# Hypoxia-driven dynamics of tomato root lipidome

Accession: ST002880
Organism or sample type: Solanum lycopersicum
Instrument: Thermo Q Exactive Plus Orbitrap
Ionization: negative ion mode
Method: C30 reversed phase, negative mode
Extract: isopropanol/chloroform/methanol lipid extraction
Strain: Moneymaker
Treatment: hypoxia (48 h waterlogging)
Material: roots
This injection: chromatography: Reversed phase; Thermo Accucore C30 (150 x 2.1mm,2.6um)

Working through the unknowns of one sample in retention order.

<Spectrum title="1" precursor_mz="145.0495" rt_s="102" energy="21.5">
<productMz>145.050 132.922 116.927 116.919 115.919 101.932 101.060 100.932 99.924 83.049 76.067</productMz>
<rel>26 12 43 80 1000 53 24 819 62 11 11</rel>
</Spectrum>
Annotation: Reads as inorganic or metal-containing ion. Estimated probability 0.80. The spectrum may be mixed.

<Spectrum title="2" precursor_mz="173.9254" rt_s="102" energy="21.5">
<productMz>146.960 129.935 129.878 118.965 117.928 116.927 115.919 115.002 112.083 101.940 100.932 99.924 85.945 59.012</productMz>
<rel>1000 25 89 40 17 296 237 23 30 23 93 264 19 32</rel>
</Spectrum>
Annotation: Reads as inorganic or metal-containing ion. Estimated probability 0.80.

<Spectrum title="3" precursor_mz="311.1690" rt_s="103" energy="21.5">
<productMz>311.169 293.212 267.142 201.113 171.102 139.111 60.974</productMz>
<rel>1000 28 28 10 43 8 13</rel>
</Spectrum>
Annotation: Tentative composition C17H27O3S-. This scan alone may not settle the call. Estimated probability 0.86.

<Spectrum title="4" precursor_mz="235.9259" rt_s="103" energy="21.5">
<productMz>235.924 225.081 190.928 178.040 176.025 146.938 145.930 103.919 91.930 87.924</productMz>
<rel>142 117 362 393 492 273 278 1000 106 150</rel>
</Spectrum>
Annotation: Reads as inorganic or metal-containing ion. Estimated probability 0.80.

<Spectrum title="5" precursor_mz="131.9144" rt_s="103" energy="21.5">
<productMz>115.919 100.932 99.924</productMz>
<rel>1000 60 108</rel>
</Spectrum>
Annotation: Reads as inorganic or metal-containing ion. This scan alone may not settle the call. Estimated probability 0.78.

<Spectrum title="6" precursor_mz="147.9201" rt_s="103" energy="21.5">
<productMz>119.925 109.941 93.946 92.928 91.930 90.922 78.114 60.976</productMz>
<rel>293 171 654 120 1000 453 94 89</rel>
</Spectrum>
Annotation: Reads as inorganic or metal-containing ion. Estimated probability 0.80.

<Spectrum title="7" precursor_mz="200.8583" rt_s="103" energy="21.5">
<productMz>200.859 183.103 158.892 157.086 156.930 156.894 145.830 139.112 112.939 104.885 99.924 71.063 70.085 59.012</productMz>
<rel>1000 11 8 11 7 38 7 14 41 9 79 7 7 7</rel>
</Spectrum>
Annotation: Reads as inorganic or metal-containing ion. Estimated probability 0.80. The spectrum may be mixed.

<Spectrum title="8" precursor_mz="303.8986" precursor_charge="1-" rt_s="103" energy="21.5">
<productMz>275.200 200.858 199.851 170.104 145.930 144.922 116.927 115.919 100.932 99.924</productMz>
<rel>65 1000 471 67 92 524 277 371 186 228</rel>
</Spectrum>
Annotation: Reads as inorganic or metal-containing ion. Estimated probability 0.80.

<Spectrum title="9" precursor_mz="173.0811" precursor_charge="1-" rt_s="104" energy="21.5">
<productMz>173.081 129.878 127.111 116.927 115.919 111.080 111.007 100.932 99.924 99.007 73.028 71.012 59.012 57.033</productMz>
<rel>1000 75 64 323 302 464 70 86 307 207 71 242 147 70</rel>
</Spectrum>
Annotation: Reads as inorganic or metal-containing ion. This scan alone may not settle the call. Estimated probability 0.78. The spectrum may be mixed.

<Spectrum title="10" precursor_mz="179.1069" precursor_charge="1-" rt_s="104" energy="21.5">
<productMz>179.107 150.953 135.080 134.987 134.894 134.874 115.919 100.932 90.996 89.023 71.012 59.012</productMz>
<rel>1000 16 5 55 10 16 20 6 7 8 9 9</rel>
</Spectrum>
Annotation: Reads as inorganic or metal-containing ion. Estimated probability 0.80.

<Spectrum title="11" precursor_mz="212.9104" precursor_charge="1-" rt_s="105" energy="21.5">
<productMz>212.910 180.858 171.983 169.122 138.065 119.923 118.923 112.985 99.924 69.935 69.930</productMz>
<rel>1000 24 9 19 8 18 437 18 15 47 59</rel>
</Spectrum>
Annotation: Reads as inorganic or metal-containing ion. Estimated probability 0.80.

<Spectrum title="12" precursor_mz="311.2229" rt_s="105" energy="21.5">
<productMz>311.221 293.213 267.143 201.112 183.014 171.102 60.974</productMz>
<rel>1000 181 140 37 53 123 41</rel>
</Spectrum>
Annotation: C18H31O4-; most likely C18H32O4 as [M-H]-. No structure assigned. Estimated probability 0.82. The spectrum may be mixed.

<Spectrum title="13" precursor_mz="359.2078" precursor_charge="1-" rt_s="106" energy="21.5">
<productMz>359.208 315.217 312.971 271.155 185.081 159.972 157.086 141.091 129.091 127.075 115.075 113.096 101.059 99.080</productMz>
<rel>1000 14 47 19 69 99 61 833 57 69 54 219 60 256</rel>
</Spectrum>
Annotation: Tentative composition C18H31O7-.

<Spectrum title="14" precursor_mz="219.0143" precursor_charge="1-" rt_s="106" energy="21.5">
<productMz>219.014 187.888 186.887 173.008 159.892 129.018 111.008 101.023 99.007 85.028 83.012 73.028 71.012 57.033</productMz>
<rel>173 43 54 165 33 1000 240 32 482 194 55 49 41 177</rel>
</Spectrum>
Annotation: Tentative composition C7H7O8-.

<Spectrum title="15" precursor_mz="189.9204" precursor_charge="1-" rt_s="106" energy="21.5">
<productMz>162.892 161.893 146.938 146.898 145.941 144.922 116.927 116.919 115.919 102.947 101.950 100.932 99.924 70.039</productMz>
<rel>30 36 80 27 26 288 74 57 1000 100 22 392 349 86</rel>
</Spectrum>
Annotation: Reads as inorganic or metal-containing ion. Estimated probability 0.80.

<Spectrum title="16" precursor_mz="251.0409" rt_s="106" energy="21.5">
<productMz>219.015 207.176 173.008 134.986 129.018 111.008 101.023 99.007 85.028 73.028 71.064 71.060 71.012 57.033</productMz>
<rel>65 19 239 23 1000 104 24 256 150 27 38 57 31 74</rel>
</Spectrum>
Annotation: Composition C8H11O9-; not identified further.

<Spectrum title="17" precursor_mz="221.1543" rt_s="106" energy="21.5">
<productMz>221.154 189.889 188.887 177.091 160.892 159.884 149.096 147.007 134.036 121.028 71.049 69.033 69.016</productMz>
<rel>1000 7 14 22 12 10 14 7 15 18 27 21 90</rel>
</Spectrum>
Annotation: Tentative composition C14H21O2-. This scan alone may not settle the call.

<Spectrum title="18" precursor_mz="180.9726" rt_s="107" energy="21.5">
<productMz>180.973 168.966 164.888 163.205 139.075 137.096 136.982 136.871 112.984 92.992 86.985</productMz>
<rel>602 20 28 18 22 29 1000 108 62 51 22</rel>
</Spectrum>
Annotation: Reads as inorganic or metal-containing ion. Estimated probability 0.80.

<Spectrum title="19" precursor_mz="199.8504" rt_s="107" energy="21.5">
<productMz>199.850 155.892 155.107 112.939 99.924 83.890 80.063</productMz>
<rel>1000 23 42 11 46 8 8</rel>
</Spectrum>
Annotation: Reads as inorganic or metal-containing ion. Estimated probability 0.80.

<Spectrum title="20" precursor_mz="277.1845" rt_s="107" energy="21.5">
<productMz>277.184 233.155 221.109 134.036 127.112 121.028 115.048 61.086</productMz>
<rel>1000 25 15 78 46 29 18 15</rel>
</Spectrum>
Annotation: Tentative composition C14H29O3S-.

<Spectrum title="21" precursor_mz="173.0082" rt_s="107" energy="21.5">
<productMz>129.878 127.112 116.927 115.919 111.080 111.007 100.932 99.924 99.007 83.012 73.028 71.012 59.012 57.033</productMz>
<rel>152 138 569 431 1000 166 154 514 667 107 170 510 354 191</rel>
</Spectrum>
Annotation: Tentative composition C6H5O6-. The spectrum may be mixed.

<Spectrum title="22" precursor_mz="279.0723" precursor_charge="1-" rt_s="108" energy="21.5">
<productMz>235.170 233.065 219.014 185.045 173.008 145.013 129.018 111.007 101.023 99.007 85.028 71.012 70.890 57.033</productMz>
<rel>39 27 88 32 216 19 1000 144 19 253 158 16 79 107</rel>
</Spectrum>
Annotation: Composition C10H15O9-; not identified further.

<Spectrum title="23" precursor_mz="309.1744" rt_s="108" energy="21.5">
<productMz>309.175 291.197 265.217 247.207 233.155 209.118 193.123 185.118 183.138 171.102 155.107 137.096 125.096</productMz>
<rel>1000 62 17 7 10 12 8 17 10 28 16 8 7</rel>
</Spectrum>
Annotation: Tentative composition C14H29O5S-. The call may need more than this one scan.

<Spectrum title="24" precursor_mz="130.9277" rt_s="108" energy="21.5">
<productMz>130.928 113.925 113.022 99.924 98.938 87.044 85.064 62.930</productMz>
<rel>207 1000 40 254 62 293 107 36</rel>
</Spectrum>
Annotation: Reads as inorganic or metal-containing ion. Estimated probability 0.80. The spectrum may be mixed.

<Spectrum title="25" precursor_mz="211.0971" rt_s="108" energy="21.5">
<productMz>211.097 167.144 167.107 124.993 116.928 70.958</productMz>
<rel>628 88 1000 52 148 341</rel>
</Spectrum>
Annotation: Precursor loses CO2 to 167.107.

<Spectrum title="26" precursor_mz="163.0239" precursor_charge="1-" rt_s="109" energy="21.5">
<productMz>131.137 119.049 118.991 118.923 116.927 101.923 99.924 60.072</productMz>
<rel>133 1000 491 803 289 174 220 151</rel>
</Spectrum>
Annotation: Reads as inorganic or metal-containing ion. Estimated probability 0.80.

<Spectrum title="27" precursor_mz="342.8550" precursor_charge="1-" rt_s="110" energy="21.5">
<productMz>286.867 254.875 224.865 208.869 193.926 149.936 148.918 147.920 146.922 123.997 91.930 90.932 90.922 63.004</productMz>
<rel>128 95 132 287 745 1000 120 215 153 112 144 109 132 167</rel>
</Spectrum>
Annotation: Reads as inorganic or metal-containing ion. Estimated probability 0.80.

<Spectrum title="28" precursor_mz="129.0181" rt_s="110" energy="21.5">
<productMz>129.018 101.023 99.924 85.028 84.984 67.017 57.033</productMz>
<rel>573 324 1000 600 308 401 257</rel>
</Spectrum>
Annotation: Reads as inorganic or metal-containing ion. This scan alone may not settle the call. Estimated probability 0.78. The spectrum may be mixed.

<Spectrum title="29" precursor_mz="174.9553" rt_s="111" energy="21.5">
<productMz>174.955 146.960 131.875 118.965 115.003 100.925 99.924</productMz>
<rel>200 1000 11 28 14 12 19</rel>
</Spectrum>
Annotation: Reads as inorganic or metal-containing ion. Estimated probability 0.80.
